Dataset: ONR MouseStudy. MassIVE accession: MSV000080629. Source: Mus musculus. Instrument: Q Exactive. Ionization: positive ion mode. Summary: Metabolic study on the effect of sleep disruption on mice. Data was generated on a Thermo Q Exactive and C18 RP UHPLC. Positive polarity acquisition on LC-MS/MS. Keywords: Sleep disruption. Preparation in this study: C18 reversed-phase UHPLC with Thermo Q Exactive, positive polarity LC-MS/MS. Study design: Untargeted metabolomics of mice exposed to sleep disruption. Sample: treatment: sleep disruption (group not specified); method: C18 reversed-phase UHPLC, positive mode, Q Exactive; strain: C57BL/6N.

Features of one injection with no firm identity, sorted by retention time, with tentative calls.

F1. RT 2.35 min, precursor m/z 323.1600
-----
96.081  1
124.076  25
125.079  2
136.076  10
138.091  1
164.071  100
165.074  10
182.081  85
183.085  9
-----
Assigned ions: 182.081 C9H12NO3+, 164.071 C9H10NO2+, 136.076 C8H10NO+, 124.076 C7H10NO+. Ion formula probably C16H23N2O5+. (p = 0.51)

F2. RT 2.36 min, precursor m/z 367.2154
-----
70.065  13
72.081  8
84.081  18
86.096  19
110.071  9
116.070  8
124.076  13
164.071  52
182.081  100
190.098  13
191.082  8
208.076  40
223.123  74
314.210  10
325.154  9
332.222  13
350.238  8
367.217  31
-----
Fragments with one fitting formula: 86.096 C5H12N+, 84.081 C5H10N+, 70.065 C4H8N+. Formula: undetermined. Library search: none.

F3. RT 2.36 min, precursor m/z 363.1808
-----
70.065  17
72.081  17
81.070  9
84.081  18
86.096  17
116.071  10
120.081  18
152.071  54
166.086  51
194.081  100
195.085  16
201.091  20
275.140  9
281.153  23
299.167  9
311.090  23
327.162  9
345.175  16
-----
Fragments with one fitting formula: 120.081 C8H10N+, 86.096 C5H12N+, 84.081 C5H10N+. Formula: undetermined. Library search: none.

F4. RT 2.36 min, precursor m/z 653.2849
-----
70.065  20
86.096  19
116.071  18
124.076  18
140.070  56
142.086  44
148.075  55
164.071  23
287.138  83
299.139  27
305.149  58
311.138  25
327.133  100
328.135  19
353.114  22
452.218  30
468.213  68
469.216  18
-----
Fragments with one fitting formula: 116.071 C5H10NO2+, 86.096 C5H12N+, 70.065 C4H8N+. Formula: undetermined. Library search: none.

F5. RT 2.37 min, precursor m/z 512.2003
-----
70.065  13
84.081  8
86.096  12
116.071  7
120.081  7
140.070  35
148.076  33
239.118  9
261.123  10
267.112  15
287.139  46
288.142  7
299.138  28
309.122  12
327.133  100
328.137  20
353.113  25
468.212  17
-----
Precursor loses CO2 to 468.212, C8H13NO5 to 309.122. Peaks explained: 327.133 C18H19N2O4+, 287.139 C16H19N2O3+, 148.076 C9H10NO+, 140.070 C7H10NO2+. Ion formula probably C26H30N3O8+. (p = 0.75)

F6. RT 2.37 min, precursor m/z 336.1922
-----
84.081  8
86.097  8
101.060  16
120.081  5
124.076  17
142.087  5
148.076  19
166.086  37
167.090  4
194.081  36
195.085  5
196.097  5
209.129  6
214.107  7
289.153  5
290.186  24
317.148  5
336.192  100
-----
Precursor loses CH2O2 to 290.186. Ion C17H26N3O4+, likely [M+H]+ of C17H25N3O4; structure open. A better scan would help confirm this. (p = 0.79)

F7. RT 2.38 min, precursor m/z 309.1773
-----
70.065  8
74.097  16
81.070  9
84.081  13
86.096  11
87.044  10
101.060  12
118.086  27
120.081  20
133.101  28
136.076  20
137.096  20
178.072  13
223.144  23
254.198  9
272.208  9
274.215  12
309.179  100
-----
Fragments with one fitting formula: 118.086 C5H12NO2+, 84.081 C5H10N+, 74.097 C4H12N+. Formula: undetermined. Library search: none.

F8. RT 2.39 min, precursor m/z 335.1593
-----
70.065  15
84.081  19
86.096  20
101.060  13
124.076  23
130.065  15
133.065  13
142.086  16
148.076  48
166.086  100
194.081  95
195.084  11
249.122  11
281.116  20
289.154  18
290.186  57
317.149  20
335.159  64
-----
Precursor loses H2O to 317.149, CH2O2 to 289.154. Assigned ions: 317.149 C17H21N2O4+, 194.081 C10H12NO3+, 166.086 C9H12NO2+, 148.076 C9H10NO+, 124.076 C7H10NO+, 86.096 C5H12N+. Ion C17H23N2O5+, likely [M+H]+ of C17H22N2O5; structure open. (p = 0.72)

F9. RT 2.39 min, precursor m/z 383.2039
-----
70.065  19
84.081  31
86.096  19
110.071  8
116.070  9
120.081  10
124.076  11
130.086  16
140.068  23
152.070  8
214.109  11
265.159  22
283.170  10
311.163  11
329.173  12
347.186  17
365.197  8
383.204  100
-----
Precursor loses 3 H2O to 329.173. Fragments with one fitting formula: 86.096 C5H12N+, 84.081 C5H10N+, 70.065 C4H8N+. Formula: undetermined. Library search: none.

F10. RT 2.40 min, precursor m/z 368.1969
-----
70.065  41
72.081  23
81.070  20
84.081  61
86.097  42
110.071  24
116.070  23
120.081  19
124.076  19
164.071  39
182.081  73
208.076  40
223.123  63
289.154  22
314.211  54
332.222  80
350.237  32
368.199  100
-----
Precursor loses HCl to 332.222. Fragments with one fitting formula: 86.097 C5H12N+, 84.081 C5H10N+, 70.065 C4H8N+. Formula: undetermined. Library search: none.

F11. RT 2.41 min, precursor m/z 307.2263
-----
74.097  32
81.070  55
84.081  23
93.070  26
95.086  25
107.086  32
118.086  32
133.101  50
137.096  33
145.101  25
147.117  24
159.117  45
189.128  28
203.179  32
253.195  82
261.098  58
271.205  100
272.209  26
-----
Precursor loses 2 H2O to 271.205, 3 H2O to 253.195. Fragments with one fitting formula: 159.117 C12H15+, 81.070 C6H9+, 74.097 C4H12N+. Formula: undetermined. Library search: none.

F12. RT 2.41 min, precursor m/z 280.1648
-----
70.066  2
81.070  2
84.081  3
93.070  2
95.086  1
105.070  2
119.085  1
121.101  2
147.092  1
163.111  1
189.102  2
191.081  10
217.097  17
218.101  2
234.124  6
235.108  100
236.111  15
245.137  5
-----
Precursor loses C2H7N to 235.108. Fragments: 235.108 C12H15N2O3+, 234.124 C12H16N3O2+, 217.097 C12H13N2O2+, 191.081 C10H11N2O2+. Ion formula probably C14H22N3O3+. (p = 0.66)

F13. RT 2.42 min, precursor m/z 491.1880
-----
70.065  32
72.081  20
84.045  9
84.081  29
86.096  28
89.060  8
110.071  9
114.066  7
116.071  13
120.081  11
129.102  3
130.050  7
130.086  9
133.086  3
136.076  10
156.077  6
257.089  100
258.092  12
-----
Ion formula probably C24H28N4NaO6+. (p = 0.66)

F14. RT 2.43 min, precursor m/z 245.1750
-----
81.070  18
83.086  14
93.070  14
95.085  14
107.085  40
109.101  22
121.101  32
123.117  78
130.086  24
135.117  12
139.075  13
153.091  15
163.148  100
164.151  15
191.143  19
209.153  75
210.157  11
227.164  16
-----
Precursor loses H2O to 227.164, 2 H2O to 209.153, 3 H2O to 191.143. Fragments with one fitting formula: 123.117 C9H15+, 109.101 C8H13+, 81.070 C6H9+. Formula: undetermined. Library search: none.

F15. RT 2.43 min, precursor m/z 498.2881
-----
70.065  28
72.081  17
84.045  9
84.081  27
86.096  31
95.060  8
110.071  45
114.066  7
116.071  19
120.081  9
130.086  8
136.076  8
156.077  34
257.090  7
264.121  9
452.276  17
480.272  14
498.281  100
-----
Fragments with one fitting formula: 86.096 C5H12N+, 84.081 C5H10N+, 70.065 C4H8N+. Formula: undetermined. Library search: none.

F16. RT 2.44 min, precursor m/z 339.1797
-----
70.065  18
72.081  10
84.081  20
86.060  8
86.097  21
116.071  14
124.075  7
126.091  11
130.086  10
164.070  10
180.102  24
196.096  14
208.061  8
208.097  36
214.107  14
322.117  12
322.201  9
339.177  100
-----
Fragments with one fitting formula: 86.097 C5H12N+, 84.081 C5H10N+, 70.065 C4H8N+. Tentative formulas, best first: C12H28N4O5P+ 0.28. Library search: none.

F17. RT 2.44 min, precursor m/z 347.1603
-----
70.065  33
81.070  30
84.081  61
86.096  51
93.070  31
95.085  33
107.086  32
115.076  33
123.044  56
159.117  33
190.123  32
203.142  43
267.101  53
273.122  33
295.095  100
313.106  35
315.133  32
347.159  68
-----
Precursor loses CH4O to 315.133. Ion formula probably C18H23N2O5+. The call may need more than this one scan. (p = 0.72)

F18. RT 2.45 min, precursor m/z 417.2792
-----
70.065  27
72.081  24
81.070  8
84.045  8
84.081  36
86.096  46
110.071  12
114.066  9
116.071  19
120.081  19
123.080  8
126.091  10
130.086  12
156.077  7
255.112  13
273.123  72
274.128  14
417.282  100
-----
Fragments with one fitting formula: 86.096 C5H12N+, 84.081 C5H10N+, 70.065 C4H8N+. Formula: undetermined. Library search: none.

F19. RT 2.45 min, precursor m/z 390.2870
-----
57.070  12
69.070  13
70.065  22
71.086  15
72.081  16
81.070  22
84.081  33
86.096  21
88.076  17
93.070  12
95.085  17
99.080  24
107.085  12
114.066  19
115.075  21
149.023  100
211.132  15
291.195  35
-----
Ion formula probably C20H40NO6+. A better scan would help confirm this. (p = 0.68)

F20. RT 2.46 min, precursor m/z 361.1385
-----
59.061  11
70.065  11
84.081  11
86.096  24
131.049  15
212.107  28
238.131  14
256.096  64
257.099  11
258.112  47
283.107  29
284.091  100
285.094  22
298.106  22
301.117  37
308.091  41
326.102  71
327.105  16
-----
Precursor loses H2O + NH3 to 326.102, C2H4O2 to 301.117. Ion formula probably C18H21N2O6+. The call may need more than this one scan. (p = 0.68)

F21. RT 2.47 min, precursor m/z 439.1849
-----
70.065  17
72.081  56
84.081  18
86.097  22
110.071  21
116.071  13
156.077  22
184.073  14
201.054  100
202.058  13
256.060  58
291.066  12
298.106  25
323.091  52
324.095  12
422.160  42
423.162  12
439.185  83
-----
Precursor loses NH3 to 422.160. Ion C24H27N2O6+, likely [M+H]+ of C24H26N2O6; structure open. (p = 0.83)

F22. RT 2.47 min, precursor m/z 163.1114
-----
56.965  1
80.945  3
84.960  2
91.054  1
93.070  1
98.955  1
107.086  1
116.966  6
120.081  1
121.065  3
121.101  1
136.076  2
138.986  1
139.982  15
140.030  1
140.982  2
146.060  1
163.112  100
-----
Precursor loses C3H6 to 121.065. Composition C11H15O+; not identified further. A better scan would help confirm this.

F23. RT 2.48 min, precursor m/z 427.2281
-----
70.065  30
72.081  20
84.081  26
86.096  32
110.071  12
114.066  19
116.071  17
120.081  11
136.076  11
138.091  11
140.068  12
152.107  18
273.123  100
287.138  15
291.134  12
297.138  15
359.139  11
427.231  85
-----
Fragments with one fitting formula: 86.096 C5H12N+, 84.081 C5H10N+, 70.065 C4H8N+. Formula: undetermined. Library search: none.

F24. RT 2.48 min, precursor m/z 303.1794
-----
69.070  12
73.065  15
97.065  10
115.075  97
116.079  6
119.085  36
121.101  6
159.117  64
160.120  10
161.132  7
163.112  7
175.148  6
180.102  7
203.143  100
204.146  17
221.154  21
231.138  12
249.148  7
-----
Fragment formulas: 203.143 C14H19O+, 159.117 C12H15+, 119.085 C9H11+, 115.075 C6H11O2+. Ion C15H27O6+, likely [M+H]+ of C15H26O6; structure open. (p = 0.75)

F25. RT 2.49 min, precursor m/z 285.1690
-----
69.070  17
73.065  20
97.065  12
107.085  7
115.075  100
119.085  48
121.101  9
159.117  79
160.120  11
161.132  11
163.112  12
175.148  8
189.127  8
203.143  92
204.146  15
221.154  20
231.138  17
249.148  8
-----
Precursor loses 3 H2O to 231.138, CH2O2 + H2O to 221.154. Fragments: 203.143 C14H19O+, 159.117 C12H15+, 119.085 C9H11+, 115.075 C6H11O2+. Ion C15H25O5+, likely [M+H]+ of C15H24O5; structure open. (p = 0.77)
